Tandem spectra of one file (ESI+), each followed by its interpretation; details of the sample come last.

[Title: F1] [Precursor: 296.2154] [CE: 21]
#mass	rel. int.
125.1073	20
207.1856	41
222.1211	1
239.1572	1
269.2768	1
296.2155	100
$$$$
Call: Tentative composition C16H30N3S+. RT 16.6 min.
Fragment ions: 125.1073 = C7H13N2+ | 207.1856 = C13H23N2+ (loss of C3H7NS) | 296.2155 = precursor

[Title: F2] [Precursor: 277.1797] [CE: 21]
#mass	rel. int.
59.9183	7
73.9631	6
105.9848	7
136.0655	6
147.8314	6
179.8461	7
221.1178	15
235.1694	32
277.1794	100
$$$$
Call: Tentative composition C17H25O3+. The spectrum may be mixed. RT 16.8 min.
Fragment ions: 221.1178 = C13H17O3+ (loss of C4H8) | 235.1694 = C15H23O2+ (loss of C2H2O) | 277.1794 = precursor

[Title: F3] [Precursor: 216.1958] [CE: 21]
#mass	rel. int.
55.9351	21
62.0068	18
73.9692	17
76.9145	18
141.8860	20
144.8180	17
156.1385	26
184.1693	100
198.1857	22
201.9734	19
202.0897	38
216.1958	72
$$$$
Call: Losses from the precursor: H2O to 198.1857, CH4O to 184.1693. RT 17.0 min.

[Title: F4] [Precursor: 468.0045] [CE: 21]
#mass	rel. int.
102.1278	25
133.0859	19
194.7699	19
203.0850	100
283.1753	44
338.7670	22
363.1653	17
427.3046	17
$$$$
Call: Not annotated. RT 17.1 min.

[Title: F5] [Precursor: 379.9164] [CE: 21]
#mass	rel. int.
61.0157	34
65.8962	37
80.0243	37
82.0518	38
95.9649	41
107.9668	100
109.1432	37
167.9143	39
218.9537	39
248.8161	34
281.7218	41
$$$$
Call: Reads as inorganic or metal-containing ion. RT 17.4 min.

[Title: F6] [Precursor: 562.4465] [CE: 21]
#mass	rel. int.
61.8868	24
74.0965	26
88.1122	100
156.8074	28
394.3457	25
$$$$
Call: Tentative formulas, best first: C34H60NO5+, score 0.34. RT 17.4 min.

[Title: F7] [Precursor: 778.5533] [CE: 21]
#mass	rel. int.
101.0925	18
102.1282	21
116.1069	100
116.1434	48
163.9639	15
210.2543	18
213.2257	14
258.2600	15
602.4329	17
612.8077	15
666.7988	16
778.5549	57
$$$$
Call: No confident match or formula. RT 17.5 min.

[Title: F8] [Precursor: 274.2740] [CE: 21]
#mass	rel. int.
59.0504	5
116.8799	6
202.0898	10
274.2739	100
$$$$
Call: Tentative composition C16H36NO2+. RT 17.5 min.

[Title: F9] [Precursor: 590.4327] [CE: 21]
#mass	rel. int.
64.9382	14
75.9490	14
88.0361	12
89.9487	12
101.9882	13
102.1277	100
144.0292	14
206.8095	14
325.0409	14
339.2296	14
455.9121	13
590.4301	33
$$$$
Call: No confident match or formula. RT 17.7 min.

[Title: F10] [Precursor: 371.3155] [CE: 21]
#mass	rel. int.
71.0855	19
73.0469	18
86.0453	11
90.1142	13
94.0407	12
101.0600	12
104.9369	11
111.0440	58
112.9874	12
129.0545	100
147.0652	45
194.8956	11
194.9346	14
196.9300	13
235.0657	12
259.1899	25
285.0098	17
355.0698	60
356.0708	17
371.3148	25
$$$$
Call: [M+H]+ of C22H42O4, probably Di(2-ethylhexyl) adipate, CCCCC(CC)COC(=O)CCCCC(=O)OCC(CC)CCCC. A better scan would help confirm this. RT 17.7 min.
Chance of each structure for C22H42O4 [M+H]+: Di(2-ethylhexyl) adipate, CCCCC(CC)COC(=O)CCCCC(=O)OCC(CC)CCCC 0.70 | Dioctyl adipate, CCCCCCCCOC(=O)CCCCC(=O)OCCCCCCCC 0.06 | other 0.24
Fragment ions: 71.0855 = C5H11+ | 94.0407 = C6H6O+• | 101.0600 = C5H9O2+ | 111.0440 = C6H7O2+ | 129.0545 = C6H9O3+ | 147.0652 = C6H11O4+ | 259.1899 = C14H27O4+ | 371.3148 = precursor

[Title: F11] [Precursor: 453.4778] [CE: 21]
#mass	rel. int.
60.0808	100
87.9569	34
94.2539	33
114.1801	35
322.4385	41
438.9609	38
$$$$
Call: Tentative composition C29H61N2O+. The spectrum may be mixed. RT 17.8 min.

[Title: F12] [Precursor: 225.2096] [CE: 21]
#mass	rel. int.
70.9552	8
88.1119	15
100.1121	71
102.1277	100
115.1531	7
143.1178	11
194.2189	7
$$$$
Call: Unassigned. The spectrum may be mixed. RT 17.8 min.

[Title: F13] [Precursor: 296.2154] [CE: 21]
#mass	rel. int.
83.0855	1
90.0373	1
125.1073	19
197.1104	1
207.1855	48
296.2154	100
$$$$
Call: Tentative formulas, best first: C16H30N3S+, score 0.88. If C16H30N3S+: assigned ions: 207.1855 C13H23N2+, 125.1073 C7H13N2+. RT 18.0 min.

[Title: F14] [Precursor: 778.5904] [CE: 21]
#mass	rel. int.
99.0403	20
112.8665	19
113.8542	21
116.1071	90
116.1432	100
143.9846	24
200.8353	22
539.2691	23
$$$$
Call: Unknown. RT 18.1 min.

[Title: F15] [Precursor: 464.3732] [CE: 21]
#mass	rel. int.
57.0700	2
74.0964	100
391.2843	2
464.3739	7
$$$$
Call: Tentative composition C28H50NO4+. RT 18.3 min.
Fragment ions: 74.0964 = C4H12N+ | 464.3739 = precursor

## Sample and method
Sample origin: Homo sapiens; human cytomegalovirus
Instrument: Thermo Orbitrap Exploris 240
Preparation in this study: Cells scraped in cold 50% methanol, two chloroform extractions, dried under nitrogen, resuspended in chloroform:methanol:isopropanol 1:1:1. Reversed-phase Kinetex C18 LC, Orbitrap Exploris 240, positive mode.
Material: cultured primary fibroblast cells
Strain: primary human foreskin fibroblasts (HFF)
Time: 72 hours post infection
Method: positive mode, reversed phase C18
Treatment: HCMV infection with vehicle (water)
Study: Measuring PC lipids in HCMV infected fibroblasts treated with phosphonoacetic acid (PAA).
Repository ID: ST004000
